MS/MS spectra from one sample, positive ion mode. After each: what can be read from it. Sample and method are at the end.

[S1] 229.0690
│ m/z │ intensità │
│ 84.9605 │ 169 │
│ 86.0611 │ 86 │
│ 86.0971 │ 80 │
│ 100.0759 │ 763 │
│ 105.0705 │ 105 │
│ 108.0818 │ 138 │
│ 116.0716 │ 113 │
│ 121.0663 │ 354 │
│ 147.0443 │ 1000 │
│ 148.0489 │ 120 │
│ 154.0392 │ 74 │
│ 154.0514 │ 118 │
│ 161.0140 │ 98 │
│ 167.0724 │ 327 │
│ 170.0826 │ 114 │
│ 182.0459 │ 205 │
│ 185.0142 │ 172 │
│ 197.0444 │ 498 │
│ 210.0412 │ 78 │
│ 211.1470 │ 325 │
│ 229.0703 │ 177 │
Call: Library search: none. No formula scored well. Low-mass fragments fit 108.0818 C7H10N+, 105.0705 C8H9+, 86.0611 C4H8NO+. Retention 1.5 min.

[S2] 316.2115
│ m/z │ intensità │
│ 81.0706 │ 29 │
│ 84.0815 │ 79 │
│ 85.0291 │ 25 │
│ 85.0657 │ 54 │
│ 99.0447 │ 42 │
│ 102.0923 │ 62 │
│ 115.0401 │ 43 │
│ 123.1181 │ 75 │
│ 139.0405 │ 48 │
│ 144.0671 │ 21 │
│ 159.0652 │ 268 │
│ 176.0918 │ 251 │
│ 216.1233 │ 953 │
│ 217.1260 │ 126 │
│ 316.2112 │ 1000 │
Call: Tentatively COC(=O)CCC(=O)OCCN1C(C)(C)CC(O)CC1(C)C (C16H29NO5, [M+H]+). (p = 0.65). Retention 1.4 min.
Peak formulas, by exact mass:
- 316.2112 C16H30NO5+ precursor
- 216.1233 C10H18NO4+
- 176.0918 C7H14NO4+
- 159.0652 C7H11O4+
- 115.0401 C5H7O3+
- 102.0923 C5H12NO+
- 99.0447 C5H7O2+
- 85.0657 C5H9O+
- 84.0815 C5H10N+
Possible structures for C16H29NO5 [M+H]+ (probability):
- 0.65 COC(=O)CCC(=O)OCCN1C(C)(C)CC(O)CC1(C)C
- 0.06 C=C(CC(=O)OC)OOCCN1C(C)(C)CC(O)CC1(C)C
- 0.03 COC(=O)CCC(=O)OCCN1C(C)(C)CCC(O)C1(C)C
- 0.26 something else

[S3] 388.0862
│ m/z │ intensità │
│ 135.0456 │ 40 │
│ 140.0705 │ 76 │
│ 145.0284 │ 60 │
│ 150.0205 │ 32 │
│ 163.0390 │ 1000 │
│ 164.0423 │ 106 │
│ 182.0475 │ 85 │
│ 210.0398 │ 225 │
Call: Likely formula C15H17NO11 ([M+H]+, ion C15H18NO11+). (p = 0.75). Retention 1.5 min.
Peak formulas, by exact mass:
- 210.0398 C9H8NO5+
- 163.0390 C9H7O3+
- 145.0284 C9H5O2+
- 140.0705 C7H10NO2+
Possible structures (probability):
- 0.07 O=C(C=Cc1ccc(O)c(O)c1)OC(C(=O)O)C(O)C(O)C(O)C(=O)NO as [M+H]+ (in silico)
- 0.05 2-O-Caffeoylhydroxycitric acid, O=C(O)CC(O)(C(=O)O)C(OC(=O)C=Cc1ccc(O)c(O)c1)C(=O)O as [M+NH4]+
- 0.88 something else

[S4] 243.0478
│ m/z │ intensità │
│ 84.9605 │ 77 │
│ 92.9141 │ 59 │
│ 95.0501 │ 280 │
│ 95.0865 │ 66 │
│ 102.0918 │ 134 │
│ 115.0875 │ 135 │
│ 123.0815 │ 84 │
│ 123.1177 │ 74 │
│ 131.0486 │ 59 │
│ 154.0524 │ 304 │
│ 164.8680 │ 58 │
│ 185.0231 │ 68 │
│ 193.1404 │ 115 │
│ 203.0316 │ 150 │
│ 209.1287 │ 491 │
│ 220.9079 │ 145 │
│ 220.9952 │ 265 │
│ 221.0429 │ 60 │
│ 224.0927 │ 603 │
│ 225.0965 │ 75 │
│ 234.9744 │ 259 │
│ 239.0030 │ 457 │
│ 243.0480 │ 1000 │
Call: Best ion formula, uncertain: C8H12NaO7+. This ion alone may not settle the call. Some main peaks are unassigned, so the spectrum may be mixed. Retention 1.5 min.

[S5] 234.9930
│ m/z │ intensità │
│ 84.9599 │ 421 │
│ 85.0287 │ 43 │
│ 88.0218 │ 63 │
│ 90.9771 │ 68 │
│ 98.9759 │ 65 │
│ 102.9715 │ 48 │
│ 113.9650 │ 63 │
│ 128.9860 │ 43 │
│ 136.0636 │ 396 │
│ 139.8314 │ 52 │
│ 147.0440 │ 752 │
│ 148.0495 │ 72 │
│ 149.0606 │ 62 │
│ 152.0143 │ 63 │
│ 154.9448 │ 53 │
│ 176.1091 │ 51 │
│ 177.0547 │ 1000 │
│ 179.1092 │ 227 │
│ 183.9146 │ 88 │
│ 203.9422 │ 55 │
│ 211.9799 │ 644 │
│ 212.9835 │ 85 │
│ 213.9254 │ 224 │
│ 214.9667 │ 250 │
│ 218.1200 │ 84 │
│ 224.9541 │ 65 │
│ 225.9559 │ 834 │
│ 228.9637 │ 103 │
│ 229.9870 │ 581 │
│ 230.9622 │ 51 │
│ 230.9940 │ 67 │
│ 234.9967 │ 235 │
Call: Likely inorganic or metal-containing ion. (p = 0.80). Retention 1.5 min.

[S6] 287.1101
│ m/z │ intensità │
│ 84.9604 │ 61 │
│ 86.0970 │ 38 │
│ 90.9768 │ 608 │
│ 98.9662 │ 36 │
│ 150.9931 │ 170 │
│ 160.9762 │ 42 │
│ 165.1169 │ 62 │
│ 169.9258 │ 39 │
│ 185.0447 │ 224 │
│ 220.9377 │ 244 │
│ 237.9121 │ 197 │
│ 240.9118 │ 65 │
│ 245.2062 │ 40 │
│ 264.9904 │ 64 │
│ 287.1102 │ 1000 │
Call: Best ion formula, uncertain: C11H20NaO7+. A better scan would help confirm this. Retention 1.5 min.

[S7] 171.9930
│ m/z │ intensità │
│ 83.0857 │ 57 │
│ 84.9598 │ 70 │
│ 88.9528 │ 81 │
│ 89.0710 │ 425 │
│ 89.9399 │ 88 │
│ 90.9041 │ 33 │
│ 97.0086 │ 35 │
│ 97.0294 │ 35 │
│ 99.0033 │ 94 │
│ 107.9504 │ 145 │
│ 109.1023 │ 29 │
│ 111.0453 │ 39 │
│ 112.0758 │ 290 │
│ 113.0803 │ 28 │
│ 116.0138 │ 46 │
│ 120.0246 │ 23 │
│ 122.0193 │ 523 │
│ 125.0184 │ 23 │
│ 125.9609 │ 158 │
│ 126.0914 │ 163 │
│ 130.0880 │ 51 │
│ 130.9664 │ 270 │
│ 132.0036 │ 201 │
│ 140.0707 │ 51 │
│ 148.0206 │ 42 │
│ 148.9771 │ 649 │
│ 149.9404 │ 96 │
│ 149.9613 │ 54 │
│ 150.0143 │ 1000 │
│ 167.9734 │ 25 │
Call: Probably not a sample metabolite as such: iron adduct ion, FeC4H8N2O2+. (p = 0.87). Retention 1.5 min.

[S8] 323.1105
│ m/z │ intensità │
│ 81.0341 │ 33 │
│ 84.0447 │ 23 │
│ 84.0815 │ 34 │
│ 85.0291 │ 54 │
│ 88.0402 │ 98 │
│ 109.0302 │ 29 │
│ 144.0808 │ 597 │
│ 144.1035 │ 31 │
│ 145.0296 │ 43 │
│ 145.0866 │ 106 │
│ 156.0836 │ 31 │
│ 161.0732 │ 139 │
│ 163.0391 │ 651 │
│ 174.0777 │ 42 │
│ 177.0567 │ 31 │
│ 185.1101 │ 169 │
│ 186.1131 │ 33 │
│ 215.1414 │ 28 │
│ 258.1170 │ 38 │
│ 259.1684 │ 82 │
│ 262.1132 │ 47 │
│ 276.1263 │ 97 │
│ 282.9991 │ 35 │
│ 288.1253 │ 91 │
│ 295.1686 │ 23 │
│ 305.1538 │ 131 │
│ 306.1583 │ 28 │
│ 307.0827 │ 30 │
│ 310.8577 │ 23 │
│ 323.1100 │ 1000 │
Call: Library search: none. No formula scored well. Low-mass fragments fit 144.0808 C10H10N+, 88.0402 C3H6NO2+, 85.0291 C4H5O2+, 84.0815 C5H10N+, 81.0341 C5H5O+. Retention 1.5 min.

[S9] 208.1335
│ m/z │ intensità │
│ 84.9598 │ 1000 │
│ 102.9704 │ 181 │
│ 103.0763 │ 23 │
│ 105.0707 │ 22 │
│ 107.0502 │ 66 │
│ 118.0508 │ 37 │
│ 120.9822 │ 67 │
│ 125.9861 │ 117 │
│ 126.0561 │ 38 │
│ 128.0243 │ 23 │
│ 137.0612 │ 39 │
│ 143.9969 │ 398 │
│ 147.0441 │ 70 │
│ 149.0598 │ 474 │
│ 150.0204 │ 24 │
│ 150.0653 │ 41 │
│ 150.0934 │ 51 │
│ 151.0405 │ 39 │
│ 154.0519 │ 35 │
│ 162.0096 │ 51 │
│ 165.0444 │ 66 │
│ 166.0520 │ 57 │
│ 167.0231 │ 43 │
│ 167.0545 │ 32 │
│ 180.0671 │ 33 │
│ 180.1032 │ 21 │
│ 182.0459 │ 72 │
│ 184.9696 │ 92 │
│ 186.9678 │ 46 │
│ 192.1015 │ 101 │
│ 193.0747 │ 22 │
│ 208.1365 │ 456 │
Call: Best ion formula, uncertain: C12H18NO2+. Some main peaks are unassigned, so the spectrum may be mixed. Retention 1.5 min.

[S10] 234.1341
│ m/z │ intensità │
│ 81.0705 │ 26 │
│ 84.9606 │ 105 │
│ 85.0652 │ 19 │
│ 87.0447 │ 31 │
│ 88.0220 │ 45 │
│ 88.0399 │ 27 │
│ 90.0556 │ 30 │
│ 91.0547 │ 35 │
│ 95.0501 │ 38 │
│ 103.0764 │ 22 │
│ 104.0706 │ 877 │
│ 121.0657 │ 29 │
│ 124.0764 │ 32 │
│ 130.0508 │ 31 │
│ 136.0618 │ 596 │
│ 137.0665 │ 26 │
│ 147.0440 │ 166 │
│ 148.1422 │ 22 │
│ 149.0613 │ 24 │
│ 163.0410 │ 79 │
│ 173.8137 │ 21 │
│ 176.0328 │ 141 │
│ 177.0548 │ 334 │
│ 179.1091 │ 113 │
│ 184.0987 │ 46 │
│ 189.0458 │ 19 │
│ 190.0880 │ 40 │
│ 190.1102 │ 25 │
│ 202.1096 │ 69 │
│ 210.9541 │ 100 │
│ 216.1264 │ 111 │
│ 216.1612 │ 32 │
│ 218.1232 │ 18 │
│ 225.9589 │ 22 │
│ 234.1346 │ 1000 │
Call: Likely formula C10H19NO5 ([M+H]+, ion C10H20NO5+). Retention 1.5 min.

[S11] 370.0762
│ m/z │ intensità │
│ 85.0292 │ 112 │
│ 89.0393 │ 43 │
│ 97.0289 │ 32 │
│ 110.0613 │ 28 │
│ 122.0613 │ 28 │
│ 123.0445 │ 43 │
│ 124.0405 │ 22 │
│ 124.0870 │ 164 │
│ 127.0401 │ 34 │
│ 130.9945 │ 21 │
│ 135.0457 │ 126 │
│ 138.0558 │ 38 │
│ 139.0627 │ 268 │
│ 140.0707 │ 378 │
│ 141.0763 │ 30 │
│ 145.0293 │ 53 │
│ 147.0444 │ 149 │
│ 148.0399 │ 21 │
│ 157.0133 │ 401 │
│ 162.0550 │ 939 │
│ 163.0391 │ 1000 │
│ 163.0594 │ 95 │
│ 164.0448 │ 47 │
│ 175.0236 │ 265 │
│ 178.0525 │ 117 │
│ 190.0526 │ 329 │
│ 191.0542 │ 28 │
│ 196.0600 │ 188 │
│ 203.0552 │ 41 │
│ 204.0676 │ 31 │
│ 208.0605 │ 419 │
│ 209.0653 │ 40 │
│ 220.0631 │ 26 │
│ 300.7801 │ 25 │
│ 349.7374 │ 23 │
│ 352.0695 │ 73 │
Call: Likely formula C15H15NO10 ([M+H]+, ion C15H16NO10+). (p = 0.75). Retention 1.5 min.
Peak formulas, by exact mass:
- 208.0605 C10H10NO4+
- 203.0552 C8H11O6+
- 196.0600 C9H10NO4+
- 175.0236 C6H7O6+
- 163.0391 C9H7O3+
- 162.0550 C9H8NO2+
- 157.0133 C6H5O5+
- 147.0444 C9H7O2+
- 145.0293 C9H5O2+
- 140.0707 C7H10NO2+
- 139.0627 C7H9NO2+•
- 123.0445 C7H7O2+
- 89.0393 C7H5+
- 85.0292 C4H5O2+

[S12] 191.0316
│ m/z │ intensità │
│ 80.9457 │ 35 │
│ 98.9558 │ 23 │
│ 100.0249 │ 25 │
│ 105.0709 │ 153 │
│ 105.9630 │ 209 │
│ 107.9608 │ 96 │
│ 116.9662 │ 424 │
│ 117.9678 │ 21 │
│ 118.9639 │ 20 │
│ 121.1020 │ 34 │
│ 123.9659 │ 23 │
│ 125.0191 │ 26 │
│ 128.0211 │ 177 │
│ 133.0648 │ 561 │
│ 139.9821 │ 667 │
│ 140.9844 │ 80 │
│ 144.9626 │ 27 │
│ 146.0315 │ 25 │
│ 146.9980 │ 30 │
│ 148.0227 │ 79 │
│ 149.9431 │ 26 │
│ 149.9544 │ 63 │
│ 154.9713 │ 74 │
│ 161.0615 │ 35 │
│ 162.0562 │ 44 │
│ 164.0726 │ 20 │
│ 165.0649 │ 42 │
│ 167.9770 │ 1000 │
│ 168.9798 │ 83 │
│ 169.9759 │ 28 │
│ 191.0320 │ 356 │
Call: Ion formula C8H8NaO4+; adduct and structure open. This ion alone may not settle the call. Some main peaks are unassigned, so the spectrum may be mixed. Retention 1.4 min.

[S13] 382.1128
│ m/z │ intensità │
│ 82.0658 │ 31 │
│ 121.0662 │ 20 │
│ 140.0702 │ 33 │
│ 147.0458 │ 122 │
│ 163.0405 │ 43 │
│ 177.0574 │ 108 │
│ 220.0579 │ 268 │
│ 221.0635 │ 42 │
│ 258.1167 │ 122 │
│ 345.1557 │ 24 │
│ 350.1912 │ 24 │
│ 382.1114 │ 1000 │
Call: Best ion formula, uncertain: C15H21NNaO9+. (p = 0.67). Retention 1.5 min.
Peak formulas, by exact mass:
- 382.1114 C15H21NNaO9+ precursor
- 220.0579 C9H11NNaO4+
- 177.0574 C13H7N+•
- 140.0702 C7H10NO2+
- 82.0658 C5H8N+

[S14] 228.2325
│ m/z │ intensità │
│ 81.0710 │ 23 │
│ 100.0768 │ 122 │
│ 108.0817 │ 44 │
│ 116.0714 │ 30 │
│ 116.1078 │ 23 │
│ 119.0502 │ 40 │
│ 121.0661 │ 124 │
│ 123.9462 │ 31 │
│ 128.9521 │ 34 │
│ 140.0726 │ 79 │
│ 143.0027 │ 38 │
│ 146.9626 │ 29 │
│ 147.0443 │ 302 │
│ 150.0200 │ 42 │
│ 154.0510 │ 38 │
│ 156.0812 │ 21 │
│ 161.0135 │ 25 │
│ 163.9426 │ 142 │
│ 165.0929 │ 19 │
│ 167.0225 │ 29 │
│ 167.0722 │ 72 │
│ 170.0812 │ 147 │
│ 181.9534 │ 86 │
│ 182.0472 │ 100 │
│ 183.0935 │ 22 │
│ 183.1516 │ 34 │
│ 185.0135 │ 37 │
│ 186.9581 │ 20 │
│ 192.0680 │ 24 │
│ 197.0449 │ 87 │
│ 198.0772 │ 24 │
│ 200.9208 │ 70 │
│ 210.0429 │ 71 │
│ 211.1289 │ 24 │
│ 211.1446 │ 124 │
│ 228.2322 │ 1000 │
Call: Best ion formula, uncertain: C14H30NO+. A better scan would help confirm this. Retention 1.5 min.

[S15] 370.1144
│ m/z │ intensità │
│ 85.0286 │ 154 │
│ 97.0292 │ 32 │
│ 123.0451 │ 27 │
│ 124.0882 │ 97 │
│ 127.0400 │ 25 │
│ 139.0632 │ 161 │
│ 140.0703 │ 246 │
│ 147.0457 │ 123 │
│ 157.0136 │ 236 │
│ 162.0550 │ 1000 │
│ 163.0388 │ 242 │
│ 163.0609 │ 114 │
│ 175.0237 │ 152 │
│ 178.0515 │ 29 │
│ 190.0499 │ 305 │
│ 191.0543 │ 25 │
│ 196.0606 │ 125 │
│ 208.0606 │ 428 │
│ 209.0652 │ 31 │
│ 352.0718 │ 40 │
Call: Likely formula C16H19NO9 ([M+H]+, ion C16H20NO9+). A better scan would help confirm this. (p = 0.76). Retention 1.4 min.
Peak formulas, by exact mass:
- 208.0606 C10H10NO4+
- 196.0606 C9H10NO4+
- 190.0499 C10H8NO3+
- 175.0237 C6H7O6+
- 163.0388 C9H7O3+
- 162.0550 C9H8NO2+
- 157.0136 C6H5O5+
- 140.0703 C7H10NO2+
- 139.0632 C7H9NO2+•
- 85.0286 C4H5O2+
Possible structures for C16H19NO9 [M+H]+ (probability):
- 0.11 7-hydroxy-2-oxindole-3-acetic acid beta-glucoside, O=C(O)CC1C(=O)Nc2c(OC3OC(CO)C(O)C(O)C3O)cccc21
- 0.89 something else

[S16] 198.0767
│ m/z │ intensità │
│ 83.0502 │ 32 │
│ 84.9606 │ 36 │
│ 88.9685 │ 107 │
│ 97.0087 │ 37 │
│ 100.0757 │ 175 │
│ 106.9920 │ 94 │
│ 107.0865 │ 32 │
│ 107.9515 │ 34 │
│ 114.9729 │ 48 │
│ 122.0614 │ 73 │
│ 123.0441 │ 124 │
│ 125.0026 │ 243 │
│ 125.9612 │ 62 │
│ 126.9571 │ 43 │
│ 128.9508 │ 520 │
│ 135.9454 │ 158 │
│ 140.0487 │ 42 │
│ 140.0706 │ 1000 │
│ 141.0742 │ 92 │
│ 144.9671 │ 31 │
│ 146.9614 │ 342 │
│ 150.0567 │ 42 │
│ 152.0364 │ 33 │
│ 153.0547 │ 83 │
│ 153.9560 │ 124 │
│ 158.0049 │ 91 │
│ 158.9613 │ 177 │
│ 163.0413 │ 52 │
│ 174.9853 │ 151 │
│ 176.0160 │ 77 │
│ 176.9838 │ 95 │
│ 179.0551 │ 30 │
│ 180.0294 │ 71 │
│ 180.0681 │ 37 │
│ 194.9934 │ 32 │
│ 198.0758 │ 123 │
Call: Best ion formula, uncertain: C9H12NO4+. A better scan would help confirm this. Some main peaks are unassigned, so the spectrum may be mixed. Retention 1.5 min.

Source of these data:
Species: Zea mays with Bacillus subtilis
Acquired on: Q-Exactive
Preparation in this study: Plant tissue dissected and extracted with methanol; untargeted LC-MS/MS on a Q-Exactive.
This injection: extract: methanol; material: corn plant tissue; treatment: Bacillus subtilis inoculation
Data set: Corn-Bacillus Interaction V
Accession: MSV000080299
